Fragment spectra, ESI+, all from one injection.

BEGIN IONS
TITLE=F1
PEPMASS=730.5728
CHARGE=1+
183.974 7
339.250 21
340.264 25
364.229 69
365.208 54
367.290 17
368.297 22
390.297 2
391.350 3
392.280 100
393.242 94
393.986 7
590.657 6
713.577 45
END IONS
Ion formula probably C41H81NO7P+. This scan alone may not settle the call. RT = 60.8 min

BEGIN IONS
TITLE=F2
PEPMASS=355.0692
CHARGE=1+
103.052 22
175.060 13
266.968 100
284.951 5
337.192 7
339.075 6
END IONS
Likely siloxane background ion. This scan alone may not settle the call. RT = 60.9 min

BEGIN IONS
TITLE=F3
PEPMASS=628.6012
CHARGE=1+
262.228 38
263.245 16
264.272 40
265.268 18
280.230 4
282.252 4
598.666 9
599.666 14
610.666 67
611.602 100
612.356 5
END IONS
Ion formula C42H78NO2+; adduct and structure open. This scan alone may not settle the call. Much of the strong signal is not assigned to this ion. RT = 61.0 min

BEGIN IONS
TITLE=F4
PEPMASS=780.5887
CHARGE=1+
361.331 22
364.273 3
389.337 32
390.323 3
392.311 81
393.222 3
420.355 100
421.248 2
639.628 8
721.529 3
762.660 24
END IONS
Ion formula probably C45H83NO7P+. This scan alone may not settle the call. RT = 61.0 min

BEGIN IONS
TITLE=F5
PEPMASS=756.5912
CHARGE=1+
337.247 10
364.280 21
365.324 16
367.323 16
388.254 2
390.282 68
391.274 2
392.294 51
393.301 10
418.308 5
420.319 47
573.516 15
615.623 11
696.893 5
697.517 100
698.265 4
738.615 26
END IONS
Ion formula probably C43H83NO7P+. This scan alone may not settle the call. RT = 61.1 min

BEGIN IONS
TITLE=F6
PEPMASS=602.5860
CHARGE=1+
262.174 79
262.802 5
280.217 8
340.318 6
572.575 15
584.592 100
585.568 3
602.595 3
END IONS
Ion formula C40H76NO2+; adduct and structure open. This scan alone may not settle the call. Much of the strong signal is not assigned to this ion. RT = 61.2 min

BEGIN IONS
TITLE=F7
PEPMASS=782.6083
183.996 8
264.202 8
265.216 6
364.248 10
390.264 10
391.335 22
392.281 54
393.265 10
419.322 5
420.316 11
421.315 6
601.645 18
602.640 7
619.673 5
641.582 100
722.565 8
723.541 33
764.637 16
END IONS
Ion formula probably C45H85NO7P+. This scan alone may not settle the call. RT = 61.6 min

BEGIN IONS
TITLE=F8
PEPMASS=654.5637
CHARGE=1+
95.086 13 C7H11+
97.101 7 C7H13+
109.101 10 C8H13+
111.117 4 C8H15+
121.101 8 C9H13+
123.117 7 C9H15+
135.117 7 C10H15+
137.132 5 C10H17+
149.132 4
237.221 6 C16H29O+
239.237 8 C16H31O+
265.252 13 C18H33O+
355.284 53 C21H39O4+
381.300 100 C23H41O4+
383.315 29 C23H43O4+
409.331 20 C25H45O4+
549.487 30 C35H65O4+
577.518 17 C37H69O4+ (loss of C2H7NO2)
END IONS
Ion formula probably C39H76NO6+. RT = 62.2 min

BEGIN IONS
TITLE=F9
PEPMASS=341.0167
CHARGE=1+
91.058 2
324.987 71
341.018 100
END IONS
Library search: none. Formula candidates: C10H13O11S+ (score 0.23, explains 93%); C18H14BrO2+ (score 0.15, explains 82%). RT = 62.2 min

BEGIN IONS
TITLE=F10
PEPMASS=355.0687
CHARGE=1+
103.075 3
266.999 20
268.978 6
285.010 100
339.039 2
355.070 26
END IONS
Likely siloxane background ion. RT = 62.2 min

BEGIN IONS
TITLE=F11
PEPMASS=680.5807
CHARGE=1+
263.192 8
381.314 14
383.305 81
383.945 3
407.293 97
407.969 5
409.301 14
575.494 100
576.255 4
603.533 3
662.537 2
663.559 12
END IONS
Ion formula C41H78NO6+; adduct and structure open. This scan alone may not settle the call. RT = 62.6 min

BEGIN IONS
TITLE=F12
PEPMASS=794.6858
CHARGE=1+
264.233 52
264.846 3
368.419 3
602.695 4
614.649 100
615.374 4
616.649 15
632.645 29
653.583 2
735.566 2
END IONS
Ion formula C48H92NO7+; adduct and structure open. This scan alone may not settle the call. RT = 62.6 min

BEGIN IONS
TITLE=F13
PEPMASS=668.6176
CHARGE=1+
143.130 6
145.034 7
203.120 7
252.169 9
283.264 74 C18H35O2+
311.295 100 C20H39O2+
312.298 25
315.057 6
361.018 7
526.190 7
529.997 7
531.800 8
560.076 8
592.056 8
639.405 7
650.649 20
END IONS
Ion formula probably C41H82NO5+. RT = 62.7 min

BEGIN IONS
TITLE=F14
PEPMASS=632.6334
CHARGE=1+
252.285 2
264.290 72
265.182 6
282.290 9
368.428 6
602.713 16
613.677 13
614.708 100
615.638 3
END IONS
Ion formula C42H82NO2+; adduct and structure open. This scan alone may not settle the call. Much of the strong signal is not assigned to this ion. RT = 62.7 min

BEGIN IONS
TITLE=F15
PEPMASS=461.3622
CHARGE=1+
109.078 3
109.102 3
124.936 3
149.023 100 C8H5O3+
149.169 3
173.208 3
387.173 4
END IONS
C29H49O4+; most likely C29H48O4 as [M+H]+. No structure assigned. Class: Benzene and substituted derivatives. RT = 62.8 min.
Structure candidates for C29H48O4 [M+H]+, most likely first: 1-O-decyl 2-O-undecyl benzene-1,2-dicarboxylate, CCCCCCCCCCCOC(=O)c1ccccc1C(=O)OCCCCCCCCCC 0.19; 2-henicosoxycarbonylbenzoic acid, CCCCCCCCCCCCCCCCCCCCCOC(=O)c1ccccc1C(=O)O 0.07; 1-O-decyl 2-O-(9-methyldecyl) benzene-1,2-dicarboxylate, CCCCCCCCCCOC(=O)c1ccccc1C(=O)OCCCCCCCCC(C)C 0.03; none of these 0.71

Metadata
Organism or sample type: Mus musculus
MS platform: LTQ Orbitrap Velos Pro
Study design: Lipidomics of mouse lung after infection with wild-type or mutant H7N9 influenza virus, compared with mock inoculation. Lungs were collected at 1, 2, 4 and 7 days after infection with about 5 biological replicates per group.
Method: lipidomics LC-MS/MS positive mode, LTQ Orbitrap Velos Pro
Time: 2 days
Material: lung
Data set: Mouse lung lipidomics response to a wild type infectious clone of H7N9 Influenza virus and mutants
Keywords: omics, lipidomics, H7N9
